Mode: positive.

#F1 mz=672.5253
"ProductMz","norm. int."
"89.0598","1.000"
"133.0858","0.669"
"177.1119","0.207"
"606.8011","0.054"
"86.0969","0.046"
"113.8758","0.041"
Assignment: Fragment formulas: 177.1119 C8H17O4+, 133.0858 C6H13O3+, 89.0598 C4H9O2+. Likely formula C34H70O11 ([M+NH4]+, ion C34H74NO11+). Likely class: Organooxygen compounds. Confidence 0.89. Eluted at 7.5 min.
Possible structures for C34H70O11 [M+NH4]+ (probability): CCCCCCCCCCCCCCOCCOCCOCCOCCOCCOCCOCCOCCOCCOCCO, p=28% | CCCCCCCCCCCCC(C)OCCOCCOCCOCCOCCOCCOCCOCCOCCOCCO (in silico), p=5% | not listed, p=67%

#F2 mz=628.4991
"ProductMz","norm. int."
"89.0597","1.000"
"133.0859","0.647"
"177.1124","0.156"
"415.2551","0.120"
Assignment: Fragments: 177.1124 C8H17O4+, 133.0859 C6H13O3+, 89.0597 C4H9O2+. [M+NH4]+ of C32H66O10; a weak lead is CCCCCCCCCCCCCCOCCOCCOCCOCCOCCOCCOCCOCCOCCO or something close to it. Likely class: Organooxygen compounds. Confidence 0.66. Eluted at 7.5 min.
Possible structures for C32H66O10 [M+NH4]+ (probability): CCCCCCCCCCCCCCOCCOCCOCCOCCOCCOCCOCCOCCOCCO, p=66% | not listed, p=34%

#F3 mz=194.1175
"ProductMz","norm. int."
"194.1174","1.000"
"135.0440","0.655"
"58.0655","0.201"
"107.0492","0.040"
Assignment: Precursor loses C3H9N to 135.0440. Main product ions: 135.0440 C8H7O2+, 107.0492 C7H7O+, 58.0655 C3H8N+. [M]+ of C11H16NO2; best candidate, uncertain: (4-carboxyphenyl)methyl-trimethylazanium, C[N+](C)(C)Cc1ccc(C(=O)O)cc1. Confidence 0.58. Eluted at 7.5 min.
Possible structures for C11H16NO2 [M]+ (probability): (4-carboxyphenyl)methyl-trimethylazanium, C[N+](C)(C)Cc1ccc(C(=O)O)cc1, p=58% | (3-carboxyphenyl)methyl-trimethylazanium, C[N+](C)(C)Cc1cccc(C(=O)O)c1, p=6% | not listed, p=36%

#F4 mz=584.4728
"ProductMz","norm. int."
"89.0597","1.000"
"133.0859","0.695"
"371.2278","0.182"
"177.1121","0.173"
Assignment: Peaks explained: 371.2278 C16H35O9+, 177.1121 C8H17O4+, 133.0859 C6H13O3+, 89.0597 C4H9O2+. [M+NH4]+ of C30H62O9; a weak lead is CCCCCCCCCCCCCCOCCOCCOCCOCCOCCOCCOCCOCCO or something close to it. Likely class: Organooxygen compounds. Confidence 0.60. Eluted at 7.5 min.
Possible structures for C30H62O9 [M+NH4]+ (probability): CCCCCCCCCCCCCCOCCOCCOCCOCCOCCOCCOCCOCCO, p=60% | not listed, p=40%

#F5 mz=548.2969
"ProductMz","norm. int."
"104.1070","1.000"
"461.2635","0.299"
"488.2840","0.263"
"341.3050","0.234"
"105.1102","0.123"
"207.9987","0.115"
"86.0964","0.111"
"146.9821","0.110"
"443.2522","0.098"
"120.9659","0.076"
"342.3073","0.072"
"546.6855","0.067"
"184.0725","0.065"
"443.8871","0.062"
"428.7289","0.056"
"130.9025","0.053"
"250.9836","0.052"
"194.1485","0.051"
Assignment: Main product ions: 461.2635 C21H43NaO7P+, 341.3050 C21H41O3+, 207.9987 C3H8NNaO6P+, 104.1070 C5H14NO+. Tentatively the lipid LPS 18:0 (C24H48NO9P, [M+Na]+). Confidence 0.52. Eluted at 7.6 min.

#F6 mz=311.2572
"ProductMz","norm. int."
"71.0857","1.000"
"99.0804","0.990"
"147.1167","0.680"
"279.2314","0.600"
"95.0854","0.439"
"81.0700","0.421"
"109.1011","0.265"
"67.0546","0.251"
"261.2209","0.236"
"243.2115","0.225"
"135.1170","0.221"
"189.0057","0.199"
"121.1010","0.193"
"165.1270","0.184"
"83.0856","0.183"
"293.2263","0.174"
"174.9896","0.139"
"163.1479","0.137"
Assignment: Precursor loses CH4O to 279.2314. Fragment formulas: 99.0804 C6H11O+, 71.0857 C5H11+. Tentatively the lipid FA 18:2;O methyl ester (C19H34O3, [M+H]+). Confidence 0.64. Eluted at 7.6 min.

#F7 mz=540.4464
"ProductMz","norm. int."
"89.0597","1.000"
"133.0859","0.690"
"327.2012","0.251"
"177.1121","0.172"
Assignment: [M+NH4]+ of C28H58O8; a weak lead is CCCCCCCCCCCCCCOCCOCCOCCOCCOCCOCCOCCO or something close to it. Likely class: Organooxygen compounds. Confidence 0.61. Eluted at 7.6 min.
Possible structures for C28H58O8 [M+NH4]+ (probability): CCCCCCCCCCCCCCOCCOCCOCCOCCOCCOCCOCCO, p=61% | not listed, p=39%

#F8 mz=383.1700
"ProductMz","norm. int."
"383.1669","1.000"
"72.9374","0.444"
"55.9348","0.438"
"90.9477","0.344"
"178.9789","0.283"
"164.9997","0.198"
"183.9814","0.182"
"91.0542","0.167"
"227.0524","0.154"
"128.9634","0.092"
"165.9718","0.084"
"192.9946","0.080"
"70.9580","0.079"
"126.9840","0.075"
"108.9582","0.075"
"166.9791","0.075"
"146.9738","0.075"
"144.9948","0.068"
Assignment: Likely iron adduct ion: FeC13H33N3O6+. Confidence 0.82. Eluted at 7.6 min.

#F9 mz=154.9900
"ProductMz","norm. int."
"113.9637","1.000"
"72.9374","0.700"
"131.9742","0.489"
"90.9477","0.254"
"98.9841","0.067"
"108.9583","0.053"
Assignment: Reads as inorganic or metal-containing ion. Confidence 0.80. Eluted at 7.6 min.

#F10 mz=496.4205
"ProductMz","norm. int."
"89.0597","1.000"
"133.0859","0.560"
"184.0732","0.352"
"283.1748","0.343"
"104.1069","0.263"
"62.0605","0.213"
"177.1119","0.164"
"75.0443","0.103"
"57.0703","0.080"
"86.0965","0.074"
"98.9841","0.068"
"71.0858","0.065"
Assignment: Small ions: 133.0859 C6H13O3+, 104.1069 C5H14NO+, 89.0597 C4H9O2+. Often a marker: 133.0859 (polyethylene glycol unit), 104.1069 (choline), 89.0597 (polyethylene glycol unit); isomers are possible. No formula scored well. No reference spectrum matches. Eluted at 7.6 min.

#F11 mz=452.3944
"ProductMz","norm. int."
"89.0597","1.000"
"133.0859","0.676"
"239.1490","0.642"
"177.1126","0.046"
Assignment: Likely CCCCCCCCCCCCCCOCCOCCOCCOCCOCCO or a close isomer (C24H50O6, [M+NH4]+). Likely class: Organooxygen compounds. Confidence 0.75. Eluted at 7.6 min.
Possible structures for C24H50O6 [M+NH4]+ (probability): CCCCCCCCCCCCCCOCCOCCOCCOCCOCCO, p=75% | not listed, p=25%

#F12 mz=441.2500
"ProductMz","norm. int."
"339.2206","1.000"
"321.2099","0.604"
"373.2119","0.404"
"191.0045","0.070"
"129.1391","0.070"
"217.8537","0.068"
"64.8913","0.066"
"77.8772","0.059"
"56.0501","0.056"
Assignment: Small ions: 129.1391 C7H17N2+, 56.0501 C3H6N+. No formula scored well. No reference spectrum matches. Eluted at 7.6 min.

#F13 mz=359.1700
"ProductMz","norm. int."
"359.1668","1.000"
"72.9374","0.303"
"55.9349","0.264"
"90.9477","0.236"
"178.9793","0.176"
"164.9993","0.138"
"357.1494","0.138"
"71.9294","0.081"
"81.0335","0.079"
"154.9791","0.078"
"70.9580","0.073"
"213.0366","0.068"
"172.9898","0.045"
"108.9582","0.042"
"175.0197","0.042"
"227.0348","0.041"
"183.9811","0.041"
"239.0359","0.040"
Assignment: Likely iron adduct ion: FeC17H35O2S+. Confidence 0.81. Eluted at 7.6 min.

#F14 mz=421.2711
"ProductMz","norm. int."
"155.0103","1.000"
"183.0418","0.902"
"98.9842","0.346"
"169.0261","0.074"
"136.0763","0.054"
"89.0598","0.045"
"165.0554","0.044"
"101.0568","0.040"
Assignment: Fragment formulas: 183.0418 C5H12O5P+, 155.0103 C3H8O5P+, 98.9842 H4O4P+. Tentative composition C21H42O6P+. Confidence 0.58. Eluted at 7.7 min.

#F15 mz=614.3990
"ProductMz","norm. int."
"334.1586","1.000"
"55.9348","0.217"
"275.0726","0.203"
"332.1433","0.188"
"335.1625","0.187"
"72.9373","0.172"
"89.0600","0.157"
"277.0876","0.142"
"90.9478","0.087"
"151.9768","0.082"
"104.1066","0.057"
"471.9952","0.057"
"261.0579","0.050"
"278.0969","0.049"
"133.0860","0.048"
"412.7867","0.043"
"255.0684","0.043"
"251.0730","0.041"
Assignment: Small ions: 104.1066 C5H14NO+, 89.0600 C4H9O2+. Often a marker: 89.0600 (polyethylene glycol unit); isomers are possible. No formula scored well. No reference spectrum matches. Eluted at 7.7 min.

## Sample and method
Organism or sample type: Mus musculus
MS platform: Q Exactive
Preparation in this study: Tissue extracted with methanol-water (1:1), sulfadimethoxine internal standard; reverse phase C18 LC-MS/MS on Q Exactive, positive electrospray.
Material: jejunum
Extract: methanol-water (1:1)
Method: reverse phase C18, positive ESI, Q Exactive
Study: ABX 3D Mouse Plates 1-16
